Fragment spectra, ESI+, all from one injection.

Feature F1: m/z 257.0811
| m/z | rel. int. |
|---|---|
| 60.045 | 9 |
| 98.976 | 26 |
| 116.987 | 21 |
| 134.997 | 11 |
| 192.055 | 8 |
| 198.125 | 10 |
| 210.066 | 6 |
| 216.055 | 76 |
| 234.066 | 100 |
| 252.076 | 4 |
Reads as metal adduct ion. (p = 0.66). Retention 528 s.

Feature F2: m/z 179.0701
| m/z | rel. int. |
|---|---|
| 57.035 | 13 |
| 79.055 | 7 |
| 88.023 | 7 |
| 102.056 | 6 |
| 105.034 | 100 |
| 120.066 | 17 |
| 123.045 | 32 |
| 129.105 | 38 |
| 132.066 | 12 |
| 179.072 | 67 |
By mass alone: 123.045 C7H7O2+, 102.056 C4H8NO2+, 79.055 C6H7+. Formula: undetermined. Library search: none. Retention 442 s.

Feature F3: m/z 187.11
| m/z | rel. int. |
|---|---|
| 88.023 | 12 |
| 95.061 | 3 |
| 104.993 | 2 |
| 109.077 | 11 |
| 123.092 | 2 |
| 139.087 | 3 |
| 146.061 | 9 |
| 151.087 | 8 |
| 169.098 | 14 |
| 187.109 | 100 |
By mass alone: 139.087 C7H11N2O+, 123.092 C7H11N2+, 109.077 C6H9N2+, 95.061 C5H7N2+. Formula: undetermined. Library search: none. Retention 494 s.

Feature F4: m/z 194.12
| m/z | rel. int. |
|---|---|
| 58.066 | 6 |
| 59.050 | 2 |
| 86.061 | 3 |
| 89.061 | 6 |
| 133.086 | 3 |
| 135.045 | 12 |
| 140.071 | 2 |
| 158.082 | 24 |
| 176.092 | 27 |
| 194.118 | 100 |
By mass alone: 89.061 C4H9O2+, 86.061 C4H8NO+, 59.050 C3H7O+, 58.066 C3H8N+. Often a marker: 89.061 (polyethylene glycol unit); isomers are possible. Formula: undetermined. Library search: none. Retention 533 s.

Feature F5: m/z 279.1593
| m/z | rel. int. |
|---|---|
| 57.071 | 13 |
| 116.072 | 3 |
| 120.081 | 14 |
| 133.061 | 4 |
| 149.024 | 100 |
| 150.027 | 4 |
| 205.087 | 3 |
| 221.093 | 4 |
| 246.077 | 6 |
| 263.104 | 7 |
By mass alone: 120.081 C8H10N+. Formula: undetermined. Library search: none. Retention 470 s.

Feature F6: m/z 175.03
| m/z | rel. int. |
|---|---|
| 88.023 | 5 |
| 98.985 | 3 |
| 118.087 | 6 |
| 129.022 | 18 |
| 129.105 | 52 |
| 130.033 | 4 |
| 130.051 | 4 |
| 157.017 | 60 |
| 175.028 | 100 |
By mass alone: 130.051 C5H8NO3+. Formula: undetermined. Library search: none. Retention 488 s.

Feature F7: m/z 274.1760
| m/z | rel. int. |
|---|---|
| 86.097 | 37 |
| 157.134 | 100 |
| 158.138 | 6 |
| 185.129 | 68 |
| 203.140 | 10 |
By mass alone: 86.097 C5H12N+. Often a marker: 86.097 (leucine or isoleucine immonium); isomers are possible. Formula: undetermined. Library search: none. Retention 418 s.

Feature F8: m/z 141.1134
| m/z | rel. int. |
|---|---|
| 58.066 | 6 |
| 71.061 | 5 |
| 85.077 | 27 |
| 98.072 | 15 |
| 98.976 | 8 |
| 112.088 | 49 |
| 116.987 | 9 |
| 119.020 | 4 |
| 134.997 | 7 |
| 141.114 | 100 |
By mass alone: 85.077 C4H9N2+, 71.061 C3H7N2+. Formula: undetermined. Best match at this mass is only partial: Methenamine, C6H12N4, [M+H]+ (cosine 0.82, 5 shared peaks). Retention 481 s.

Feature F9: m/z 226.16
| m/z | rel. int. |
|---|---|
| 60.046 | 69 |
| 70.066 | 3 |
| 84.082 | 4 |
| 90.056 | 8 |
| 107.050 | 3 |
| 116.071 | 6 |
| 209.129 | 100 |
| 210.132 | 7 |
Formula: undetermined. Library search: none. Retention 517 s.

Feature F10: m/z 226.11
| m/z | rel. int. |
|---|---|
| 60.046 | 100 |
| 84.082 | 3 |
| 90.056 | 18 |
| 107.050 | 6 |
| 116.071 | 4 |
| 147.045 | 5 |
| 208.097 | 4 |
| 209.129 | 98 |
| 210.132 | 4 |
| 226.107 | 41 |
By mass alone: 107.050 C7H7O+, 90.056 C3H8NO2+. Formula: undetermined. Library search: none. Retention 521 s.

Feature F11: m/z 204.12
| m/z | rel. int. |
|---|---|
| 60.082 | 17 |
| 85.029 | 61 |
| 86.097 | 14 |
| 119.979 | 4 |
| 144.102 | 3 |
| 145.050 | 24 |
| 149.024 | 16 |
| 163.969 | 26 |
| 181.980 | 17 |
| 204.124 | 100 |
By mass alone: 60.082 C3H10N+. Formula: undetermined. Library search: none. Retention 422 s.

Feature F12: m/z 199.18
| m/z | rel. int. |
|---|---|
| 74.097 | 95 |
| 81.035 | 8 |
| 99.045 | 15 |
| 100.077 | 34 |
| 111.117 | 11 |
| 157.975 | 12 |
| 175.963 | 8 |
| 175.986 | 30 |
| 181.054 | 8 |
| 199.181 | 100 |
By mass alone: 111.117 C8H15+, 100.077 C5H10NO+, 74.097 C4H12N+. Formula: undetermined. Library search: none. Retention 415 s.

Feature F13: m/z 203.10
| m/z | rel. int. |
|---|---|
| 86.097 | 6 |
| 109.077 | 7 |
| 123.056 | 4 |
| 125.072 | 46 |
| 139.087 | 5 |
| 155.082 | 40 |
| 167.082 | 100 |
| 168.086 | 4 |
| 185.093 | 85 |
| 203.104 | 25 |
Formula: undetermined. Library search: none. Retention 496 s.

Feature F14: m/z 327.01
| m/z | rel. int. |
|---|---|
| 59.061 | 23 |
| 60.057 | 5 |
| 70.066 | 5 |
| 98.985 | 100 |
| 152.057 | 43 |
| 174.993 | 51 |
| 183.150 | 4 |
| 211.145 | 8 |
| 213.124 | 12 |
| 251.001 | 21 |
By mass alone: 70.066 C4H8N+, 59.061 C2H7N2+. Formula: undetermined. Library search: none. Retention 431 s.

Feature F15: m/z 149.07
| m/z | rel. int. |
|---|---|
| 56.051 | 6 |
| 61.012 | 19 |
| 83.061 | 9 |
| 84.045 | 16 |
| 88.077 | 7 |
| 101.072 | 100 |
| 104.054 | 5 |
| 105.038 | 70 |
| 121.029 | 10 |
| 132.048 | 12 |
By mass alone: 101.072 C4H9N2O+, 88.077 C4H10NO+, 84.045 C4H6NO+, 83.061 C4H7N2+, 56.051 C3H6N+. Often a marker: 84.045 (glutamate or glutamine fragment); isomers are possible. Formula: undetermined. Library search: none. Retention 496 s.

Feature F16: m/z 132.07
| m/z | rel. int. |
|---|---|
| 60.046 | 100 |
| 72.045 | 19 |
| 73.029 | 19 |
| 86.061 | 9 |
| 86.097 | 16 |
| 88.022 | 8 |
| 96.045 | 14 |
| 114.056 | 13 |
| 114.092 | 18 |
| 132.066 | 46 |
Formula: undetermined. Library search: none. Retention 420 s.

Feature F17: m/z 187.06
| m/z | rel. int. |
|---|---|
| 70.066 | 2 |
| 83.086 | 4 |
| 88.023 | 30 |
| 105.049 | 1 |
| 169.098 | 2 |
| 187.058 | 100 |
By mass alone: 83.086 C6H11+. Formula: undetermined. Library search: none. Retention 458 s.

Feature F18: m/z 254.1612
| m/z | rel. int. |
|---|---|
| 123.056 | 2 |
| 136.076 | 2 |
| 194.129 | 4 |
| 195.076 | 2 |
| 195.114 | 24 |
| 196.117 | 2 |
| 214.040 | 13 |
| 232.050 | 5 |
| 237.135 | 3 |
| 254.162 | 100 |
By mass alone: 123.056 C6H7N2O+. Formula: undetermined. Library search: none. Retention 511 s.

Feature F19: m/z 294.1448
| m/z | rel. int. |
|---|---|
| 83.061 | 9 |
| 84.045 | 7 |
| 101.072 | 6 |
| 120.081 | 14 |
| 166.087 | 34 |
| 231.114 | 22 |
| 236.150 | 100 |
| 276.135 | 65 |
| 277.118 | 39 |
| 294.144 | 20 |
By mass alone: 120.081 C8H10N+, 101.072 C4H9N2O+, 84.045 C4H6NO+, 83.061 C4H7N2+. Formula: undetermined. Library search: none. Retention 489 s.

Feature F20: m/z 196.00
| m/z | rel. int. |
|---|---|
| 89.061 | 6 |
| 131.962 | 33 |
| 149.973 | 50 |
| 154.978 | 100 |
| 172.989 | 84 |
Reads as inorganic or metal-containing ion. (p = 0.80). Retention 482 s.

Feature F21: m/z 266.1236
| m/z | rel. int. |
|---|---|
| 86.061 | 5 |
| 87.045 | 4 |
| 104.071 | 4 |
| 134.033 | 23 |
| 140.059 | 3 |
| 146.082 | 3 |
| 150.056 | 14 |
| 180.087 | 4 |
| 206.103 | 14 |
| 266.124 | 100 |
By mass alone: 146.082 C6H12NO3+, 104.071 C4H10NO2+, 87.045 C4H7O2+, 86.061 C4H8NO+. Formula: undetermined. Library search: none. Retention 467 s.

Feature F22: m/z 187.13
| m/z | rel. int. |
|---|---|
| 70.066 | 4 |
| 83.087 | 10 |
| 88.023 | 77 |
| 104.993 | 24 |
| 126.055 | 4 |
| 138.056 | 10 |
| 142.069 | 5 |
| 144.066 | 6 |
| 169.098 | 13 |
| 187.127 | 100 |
Formula: undetermined. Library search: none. Retention 448 s.

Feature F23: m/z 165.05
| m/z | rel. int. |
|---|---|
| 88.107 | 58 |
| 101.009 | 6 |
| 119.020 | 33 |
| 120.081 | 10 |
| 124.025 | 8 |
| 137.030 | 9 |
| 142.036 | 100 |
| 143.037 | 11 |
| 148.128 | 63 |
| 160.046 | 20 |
Probably not a sample metabolite as such: magnesium adduct ion, MgC6H9N2O2+. This scan alone may not settle the call. (p = 0.89). Retention 508 s.

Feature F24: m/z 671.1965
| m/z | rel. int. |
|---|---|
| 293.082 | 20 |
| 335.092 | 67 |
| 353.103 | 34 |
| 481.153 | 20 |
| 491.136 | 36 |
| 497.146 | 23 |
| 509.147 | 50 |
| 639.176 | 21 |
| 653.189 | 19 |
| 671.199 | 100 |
Formula: undetermined. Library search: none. Retention 416 s.

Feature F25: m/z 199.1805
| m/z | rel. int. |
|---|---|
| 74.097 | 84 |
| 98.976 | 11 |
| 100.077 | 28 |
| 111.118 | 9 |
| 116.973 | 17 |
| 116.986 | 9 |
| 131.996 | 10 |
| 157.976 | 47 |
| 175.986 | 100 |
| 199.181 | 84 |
By mass alone: 111.118 C8H15+, 100.077 C5H10NO+, 74.097 C4H12N+. Formula: undetermined. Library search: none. Retention 474 s.

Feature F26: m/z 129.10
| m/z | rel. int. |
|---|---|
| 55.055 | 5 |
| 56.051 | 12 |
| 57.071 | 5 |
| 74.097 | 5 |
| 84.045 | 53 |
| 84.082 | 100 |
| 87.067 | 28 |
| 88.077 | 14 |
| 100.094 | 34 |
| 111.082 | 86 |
By mass alone: 74.097 C4H12N+. Formula: undetermined. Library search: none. Retention 433 s.

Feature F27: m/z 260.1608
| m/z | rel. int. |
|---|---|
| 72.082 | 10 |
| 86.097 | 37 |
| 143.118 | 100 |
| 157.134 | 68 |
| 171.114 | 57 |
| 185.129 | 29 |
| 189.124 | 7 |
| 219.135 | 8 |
By mass alone: 157.134 C8H17N2O+, 143.118 C7H15N2O+, 86.097 C5H12N+, 72.082 C4H10N+. Often a marker: 86.097 (leucine or isoleucine immonium); isomers are possible. Formula: undetermined. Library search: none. Retention 470 s.

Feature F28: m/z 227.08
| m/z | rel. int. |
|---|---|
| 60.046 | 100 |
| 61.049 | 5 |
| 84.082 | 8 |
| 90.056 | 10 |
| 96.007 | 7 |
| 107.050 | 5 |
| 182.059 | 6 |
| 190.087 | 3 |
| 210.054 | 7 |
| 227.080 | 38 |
By mass alone: 107.050 C7H7O+, 90.056 C3H8NO2+, 84.082 C5H10N+. Formula: undetermined. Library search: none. Retention 501 s.

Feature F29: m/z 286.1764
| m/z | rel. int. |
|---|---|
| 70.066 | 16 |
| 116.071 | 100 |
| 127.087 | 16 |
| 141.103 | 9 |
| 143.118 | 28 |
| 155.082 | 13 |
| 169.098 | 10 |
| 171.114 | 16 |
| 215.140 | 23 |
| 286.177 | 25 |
By mass alone: 171.114 C8H15N2O2+, 155.082 C7H11N2O2+, 141.103 C7H13N2O+, 127.087 C6H11N2O+, 116.071 C5H10NO2+, 70.066 C4H8N+. Often a marker: 70.066 (proline immonium); isomers are possible. Formula: undetermined. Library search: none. Retention 484 s.

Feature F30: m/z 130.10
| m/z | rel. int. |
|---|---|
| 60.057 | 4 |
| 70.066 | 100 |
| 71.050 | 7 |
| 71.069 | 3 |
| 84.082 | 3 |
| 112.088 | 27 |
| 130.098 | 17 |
By mass alone: 71.050 C4H7O+, 70.066 C4H8N+. Often a marker: 70.066 (proline immonium); isomers are possible. Formula: undetermined. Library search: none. Retention 497 s.

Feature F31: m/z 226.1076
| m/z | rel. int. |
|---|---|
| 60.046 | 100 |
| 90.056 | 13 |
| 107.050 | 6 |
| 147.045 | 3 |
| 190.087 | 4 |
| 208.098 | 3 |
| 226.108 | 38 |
By mass alone: 107.050 C7H7O+, 90.056 C3H8NO2+. Formula: undetermined. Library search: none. Retention 476 s.

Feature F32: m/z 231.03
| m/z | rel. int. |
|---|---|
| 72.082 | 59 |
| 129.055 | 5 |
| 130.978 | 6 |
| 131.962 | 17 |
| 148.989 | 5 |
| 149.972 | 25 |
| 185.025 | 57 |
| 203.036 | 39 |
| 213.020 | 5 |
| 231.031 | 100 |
Formula: undetermined. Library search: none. Retention 531 s.

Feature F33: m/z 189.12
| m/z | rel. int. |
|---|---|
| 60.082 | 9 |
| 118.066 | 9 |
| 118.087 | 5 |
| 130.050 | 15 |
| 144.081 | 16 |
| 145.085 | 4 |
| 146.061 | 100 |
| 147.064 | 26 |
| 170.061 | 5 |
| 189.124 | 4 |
Formula: undetermined. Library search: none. Retention 504 s.

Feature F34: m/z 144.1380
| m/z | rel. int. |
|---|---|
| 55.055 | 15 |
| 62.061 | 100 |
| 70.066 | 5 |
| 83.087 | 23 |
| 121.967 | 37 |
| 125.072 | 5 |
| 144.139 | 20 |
By mass alone: 83.087 C6H11+, 62.061 C2H8NO+. Formula: undetermined. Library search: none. Retention 411 s.

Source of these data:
Species: Avena barbata
Mass spectrometer: Q Exactive
Preparation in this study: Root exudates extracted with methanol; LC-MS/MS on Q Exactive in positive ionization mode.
Setting: hydroponic culture
Material: root exudate
Method: positive mode, MS/MS, Q Exactive
Time: 9 weeks
Extract: methanol
Project: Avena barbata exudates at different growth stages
